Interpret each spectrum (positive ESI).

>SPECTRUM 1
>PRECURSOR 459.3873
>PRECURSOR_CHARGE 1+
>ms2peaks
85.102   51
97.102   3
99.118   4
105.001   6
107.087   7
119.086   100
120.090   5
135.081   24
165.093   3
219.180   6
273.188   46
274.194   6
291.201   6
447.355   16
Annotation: Fragments with one fitting formula: 135.081 C9H11O+, 119.086 C9H11+. RT 6.7 min.

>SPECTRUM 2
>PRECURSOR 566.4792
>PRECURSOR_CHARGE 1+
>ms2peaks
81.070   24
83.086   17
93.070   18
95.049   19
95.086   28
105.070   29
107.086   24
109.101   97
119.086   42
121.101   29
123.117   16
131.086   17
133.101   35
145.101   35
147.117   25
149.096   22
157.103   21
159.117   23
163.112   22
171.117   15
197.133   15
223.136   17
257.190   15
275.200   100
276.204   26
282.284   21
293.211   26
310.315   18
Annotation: Ion C34H64NO5+, likely [M+NH4]+ of C34H60O5; structure open. Confidence 0.80. RT 6.5 min.
Peak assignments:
81.070: C6H9+
83.086: C6H11+
93.070: C7H9+
95.049: C6H7O+
95.086: C7H11+
105.070: C8H9+
107.086: C8H11+
109.101: C8H13+
119.086: C9H11+
123.117: C9H15+
131.086: C10H11+
145.101: C11H13+
147.117: C11H15+
149.096: C10H13O+
159.117: C12H15+
163.112: C11H15O+
171.117: C13H15+
197.133: C15H17+
223.136: C16H17N+•
257.190: C18H25O+
275.200: C18H27O2+
293.211: C18H29O3+

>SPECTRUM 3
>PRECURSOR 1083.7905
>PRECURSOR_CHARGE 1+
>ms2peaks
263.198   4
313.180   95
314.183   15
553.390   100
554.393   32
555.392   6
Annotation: Ion formula probably C60H116NaO10S2+. Another ion of the same compound would help confirm this. Much of the strong signal is not assigned to this ion. RT 6.6 min.

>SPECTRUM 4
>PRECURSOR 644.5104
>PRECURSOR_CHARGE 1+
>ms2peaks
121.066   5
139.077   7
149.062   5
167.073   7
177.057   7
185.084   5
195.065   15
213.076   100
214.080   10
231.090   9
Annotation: Ion C36H70NO8+, likely [M+NH4]+ of C36H66O8; structure open. Confidence 0.76. RT 6.7 min.
Peak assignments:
195.065: C10H11O4+
213.076: C10H13O5+

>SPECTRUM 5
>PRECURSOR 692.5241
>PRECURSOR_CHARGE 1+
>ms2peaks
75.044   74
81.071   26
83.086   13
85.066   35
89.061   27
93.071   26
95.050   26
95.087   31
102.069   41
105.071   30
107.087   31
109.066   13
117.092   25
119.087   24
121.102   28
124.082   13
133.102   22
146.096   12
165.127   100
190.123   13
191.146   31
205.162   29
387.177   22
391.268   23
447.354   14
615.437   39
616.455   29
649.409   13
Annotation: Fragments with one fitting formula: 146.096 C10H12N+, 105.071 C8H9+, 93.071 C7H9+, 89.061 C4H9O2+, 83.086 C6H11+, 81.071 C6H9+, 75.044 C3H7O2+. RT 6.5 min.

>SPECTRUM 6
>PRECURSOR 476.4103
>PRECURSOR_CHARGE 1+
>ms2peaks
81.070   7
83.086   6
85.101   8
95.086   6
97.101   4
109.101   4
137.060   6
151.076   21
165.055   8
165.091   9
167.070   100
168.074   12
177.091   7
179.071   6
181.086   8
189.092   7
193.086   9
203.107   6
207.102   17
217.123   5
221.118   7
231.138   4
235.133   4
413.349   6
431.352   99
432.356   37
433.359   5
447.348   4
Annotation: Ion formula probably C30H54NO3+. This spectrum alone may not be enough to confirm it. Confidence 0.73. RT 6.6 min.
Peak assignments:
81.070: C6H9+
83.086: C6H11+
85.101: C6H13+
95.086: C7H11+
97.101: C7H13+
109.101: C8H13+
137.060: C8H9O2+
151.076: C9H11O2+
165.055: C9H9O3+
165.091: C10H13O2+
167.070: C9H11O3+
177.091: C11H13O2+
179.071: C10H11O3+
181.086: C10H13O3+
189.092: C12H13O2+
193.086: C11H13O3+
203.107: C13H15O2+
207.102: C12H15O3+
217.123: C14H17O2+
221.118: C13H17O3+
231.138: C15H19O2+
235.133: C14H19O3+
431.352: C28H47O3+ loss of C2H7N

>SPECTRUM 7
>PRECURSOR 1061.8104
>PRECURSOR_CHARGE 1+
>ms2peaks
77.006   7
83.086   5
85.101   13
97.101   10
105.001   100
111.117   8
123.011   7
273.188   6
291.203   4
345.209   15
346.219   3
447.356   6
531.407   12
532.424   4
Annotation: Ion formula probably C60H117O10S2+. Confidence 0.58. RT 6.6 min.
Ranked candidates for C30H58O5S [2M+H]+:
Didodecyl 3,3'-sulphinylbispropionate, CCCCCCCCCCCCOC(=O)CC[S+]([O-])CCC(=O)OCCCCCCCCCCCC (30%)
not listed (70%)
Peak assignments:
77.006: C2H5OS+
83.086: C6H11+
85.101: C6H13+
97.101: C7H13+
105.001: C3H5O2S+
111.117: C8H15+
123.011: C3H7O3S+
273.188: C15H29O2S+
345.209: C18H33O4S+

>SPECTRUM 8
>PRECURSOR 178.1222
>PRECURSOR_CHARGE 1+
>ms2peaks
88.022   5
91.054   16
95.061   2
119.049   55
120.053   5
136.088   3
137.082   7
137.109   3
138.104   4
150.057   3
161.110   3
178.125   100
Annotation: Losses from the precursor: C3H9N to 119.049. Fragments with one fitting formula: 91.054 C7H7+. Formula candidates: C11H16NO+ 0.38. RT 6.5 min.

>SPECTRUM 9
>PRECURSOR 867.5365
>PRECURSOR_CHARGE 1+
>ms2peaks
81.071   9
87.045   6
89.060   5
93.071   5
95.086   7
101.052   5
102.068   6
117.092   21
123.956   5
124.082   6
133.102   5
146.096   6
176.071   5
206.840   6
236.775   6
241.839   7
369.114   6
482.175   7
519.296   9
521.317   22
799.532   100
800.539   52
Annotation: Fragments with one fitting formula: 146.096 C10H12N+, 95.086 C7H11+, 89.060 C4H9O2+, 87.045 C4H7O2+, 81.071 C6H9+. RT 6.5 min.

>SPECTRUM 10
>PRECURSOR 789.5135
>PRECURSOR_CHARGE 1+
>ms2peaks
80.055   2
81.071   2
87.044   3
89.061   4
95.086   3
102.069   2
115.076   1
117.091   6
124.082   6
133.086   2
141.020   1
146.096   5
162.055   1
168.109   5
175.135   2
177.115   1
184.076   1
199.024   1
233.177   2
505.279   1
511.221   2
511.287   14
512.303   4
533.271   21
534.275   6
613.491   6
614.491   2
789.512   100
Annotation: Fragments with one fitting formula: 146.096 C10H12N+, 117.091 C6H13O2+, 115.076 C6H11O2+, 95.086 C7H11+, 87.044 C4H7O2+, 81.071 C6H9+. RT 6.6 min.

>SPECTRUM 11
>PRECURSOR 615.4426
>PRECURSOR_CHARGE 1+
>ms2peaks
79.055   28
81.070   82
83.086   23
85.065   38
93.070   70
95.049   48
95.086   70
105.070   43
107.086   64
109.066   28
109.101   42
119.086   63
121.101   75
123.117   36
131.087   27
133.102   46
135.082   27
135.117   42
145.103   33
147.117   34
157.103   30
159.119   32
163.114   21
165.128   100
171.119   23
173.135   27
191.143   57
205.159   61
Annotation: Fragments with one fitting formula: 165.128 C11H17O+, 147.117 C11H15+, 135.117 C10H15+, 123.117 C9H15+, 119.086 C9H11+, 109.101 C8H13+, 107.086 C8H11+, 105.070 C8H9+, 95.086 C7H11+, 95.049 C6H7O+, 93.070 C7H9+, 85.065 C5H9O+, 83.086 C6H11+, 81.070 C6H9+, 79.055 C6H7+. Formula candidates: C41H59O4+ 0.24. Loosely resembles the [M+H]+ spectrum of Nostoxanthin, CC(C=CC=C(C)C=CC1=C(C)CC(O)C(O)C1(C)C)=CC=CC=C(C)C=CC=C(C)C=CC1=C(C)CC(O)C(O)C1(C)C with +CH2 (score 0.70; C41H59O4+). RT 6.5 min.

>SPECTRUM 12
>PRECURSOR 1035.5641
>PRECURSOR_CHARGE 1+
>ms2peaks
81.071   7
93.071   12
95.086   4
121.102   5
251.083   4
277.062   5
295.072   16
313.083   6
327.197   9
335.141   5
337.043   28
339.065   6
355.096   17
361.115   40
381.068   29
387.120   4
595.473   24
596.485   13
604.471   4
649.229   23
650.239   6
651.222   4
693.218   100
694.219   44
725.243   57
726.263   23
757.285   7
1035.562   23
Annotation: Fragments with one fitting formula: 93.071 C7H9+, 81.071 C6H9+. RT 6.6 min.

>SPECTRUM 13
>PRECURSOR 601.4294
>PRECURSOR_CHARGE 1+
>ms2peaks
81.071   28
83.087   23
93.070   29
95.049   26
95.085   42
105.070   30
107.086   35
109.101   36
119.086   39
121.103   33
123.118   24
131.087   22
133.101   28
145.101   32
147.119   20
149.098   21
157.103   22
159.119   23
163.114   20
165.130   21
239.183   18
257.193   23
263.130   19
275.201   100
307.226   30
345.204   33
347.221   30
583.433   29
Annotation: Fragments with one fitting formula: 145.101 C11H13+, 119.086 C9H11+, 109.101 C8H13+, 107.086 C8H11+, 105.070 C8H9+, 95.085 C7H11+, 93.070 C7H9+, 81.071 C6H9+. RT 6.6 min.

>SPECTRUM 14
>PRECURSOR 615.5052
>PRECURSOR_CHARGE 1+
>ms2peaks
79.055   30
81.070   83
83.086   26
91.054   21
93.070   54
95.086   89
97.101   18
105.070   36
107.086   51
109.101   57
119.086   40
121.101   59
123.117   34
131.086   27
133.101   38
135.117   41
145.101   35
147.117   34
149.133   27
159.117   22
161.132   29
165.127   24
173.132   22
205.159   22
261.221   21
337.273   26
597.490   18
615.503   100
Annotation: Fragments with one fitting formula: 173.132 C13H17+, 161.132 C12H17+, 159.117 C12H15+, 149.133 C11H17+, 147.117 C11H15+, 145.101 C11H13+, 135.117 C10H15+, 131.086 C10H11+, 123.117 C9H15+, 119.086 C9H11+, 109.101 C8H13+, 107.086 C8H11+, 105.070 C8H9+, 97.101 C7H13+, 95.086 C7H11+, 93.070 C7H9+, 91.054 C7H7+, 83.086 C6H11+, 81.070 C6H9+, 79.055 C6H7+. RT 6.4 min.

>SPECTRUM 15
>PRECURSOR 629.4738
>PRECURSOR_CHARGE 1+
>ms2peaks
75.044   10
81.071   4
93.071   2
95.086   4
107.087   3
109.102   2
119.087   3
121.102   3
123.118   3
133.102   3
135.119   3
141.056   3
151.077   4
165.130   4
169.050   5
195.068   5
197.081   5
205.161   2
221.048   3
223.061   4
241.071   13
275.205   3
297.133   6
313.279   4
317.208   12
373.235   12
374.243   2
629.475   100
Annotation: Ion formula probably C37H66NaO6+. Confidence 0.82. RT 6.5 min.
Peak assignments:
75.044: C3H7O2+
81.071: C6H9+
93.071: C7H9+
95.086: C7H11+
169.050: C8H9O4+
197.081: C10H13O4+
223.061: C11H11O5+
241.071: C11H13O6+
297.133: C15H21O6+
317.208: C18H30NaO3+
373.235: C21H34NaO4+
374.243: C21H35NaO4+•
629.475: C37H66NaO6+ (precursor)

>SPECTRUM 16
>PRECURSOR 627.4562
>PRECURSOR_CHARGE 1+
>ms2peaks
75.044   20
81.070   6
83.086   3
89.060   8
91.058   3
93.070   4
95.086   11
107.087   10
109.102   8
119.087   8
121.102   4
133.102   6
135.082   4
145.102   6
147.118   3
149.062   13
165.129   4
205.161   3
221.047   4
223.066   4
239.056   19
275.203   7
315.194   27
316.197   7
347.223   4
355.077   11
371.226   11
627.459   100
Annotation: Ion C37H64NaO6+, likely [M+Na]+ of C37H64O6; structure open. A better scan would help confirm this. Confidence 0.87. RT 6.5 min.
Peak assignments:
75.044: C3H7O2+
81.070: C6H9+
83.086: C6H11+
93.070: C7H9+
95.086: C7H11+
107.087: C8H11+
145.102: C11H13+
239.056: C11H11O6+
315.194: C18H28NaO3+
347.223: C21H31O4+
627.459: C37H64NaO6+ (precursor)

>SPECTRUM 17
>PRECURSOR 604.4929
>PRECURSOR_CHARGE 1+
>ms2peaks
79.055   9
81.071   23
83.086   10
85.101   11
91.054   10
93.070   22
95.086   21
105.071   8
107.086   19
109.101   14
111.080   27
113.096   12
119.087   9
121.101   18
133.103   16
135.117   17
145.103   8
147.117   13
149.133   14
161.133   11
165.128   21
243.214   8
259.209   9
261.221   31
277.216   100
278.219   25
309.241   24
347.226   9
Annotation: Ion C37H66NO5+, likely [M+NH4]+ of C37H62O5; structure open. A better scan would help confirm this. Confidence 0.72. RT 6.6 min.
Peak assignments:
79.055: C6H7+
81.071: C6H9+
83.086: C6H11+
85.101: C6H13+
91.054: C7H7+
93.070: C7H9+
95.086: C7H11+
107.086: C8H11+
109.101: C8H13+
111.080: C7H11O+
113.096: C7H13O+
135.117: C10H15+
147.117: C11H15+
149.133: C11H17+
161.133: C12H17+
165.128: C11H17O+
261.221: C18H29O+
277.216: C18H29O2+
309.241: C19H33O3+

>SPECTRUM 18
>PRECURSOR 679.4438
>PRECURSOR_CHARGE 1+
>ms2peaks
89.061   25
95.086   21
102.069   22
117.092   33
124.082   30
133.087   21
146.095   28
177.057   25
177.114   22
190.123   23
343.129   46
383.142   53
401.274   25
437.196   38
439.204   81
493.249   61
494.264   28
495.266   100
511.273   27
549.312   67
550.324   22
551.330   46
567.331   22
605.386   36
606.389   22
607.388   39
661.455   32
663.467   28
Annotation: Fragments with one fitting formula: 95.086 C7H11+, 89.061 C4H9O2+. RT 6.5 min.

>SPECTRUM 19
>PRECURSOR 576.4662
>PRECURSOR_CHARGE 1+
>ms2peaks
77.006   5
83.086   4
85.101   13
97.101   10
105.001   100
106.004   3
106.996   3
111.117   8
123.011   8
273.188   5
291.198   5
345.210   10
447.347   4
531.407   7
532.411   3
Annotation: Ion C32H66NO5S+, likely [M+NH4]+ of C32H62O5S; structure open. Class: Carboxylic acids and derivatives. Confidence 0.81. RT 6.6 min.
Ranked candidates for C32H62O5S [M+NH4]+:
CCCCCCCCCCCCCCOC(=O)CCS(=O)CCC(=O)OCCCCCCCCCCCC (in silico) (19%)
not listed (81%)
Peak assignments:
77.006: C2H5OS+
83.086: C6H11+
85.101: C6H13+
97.101: C7H13+
105.001: C3H5O2S+
111.117: C8H15+
123.011: C3H7O3S+
273.188: C15H29O2S+
291.198: C15H31O3S+
531.407: C30H59O5S+ loss of C2H7N

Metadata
Organism: Zea mays with Bacillus subtilis
Acquired on: Q-Exactive
Preparation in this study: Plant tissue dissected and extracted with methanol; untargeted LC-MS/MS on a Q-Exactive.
Treatment: Bacillus subtilis inoculation
Extract: methanol
Material: corn plant tissue
Dataset: Corn-Bacillus Interaction V
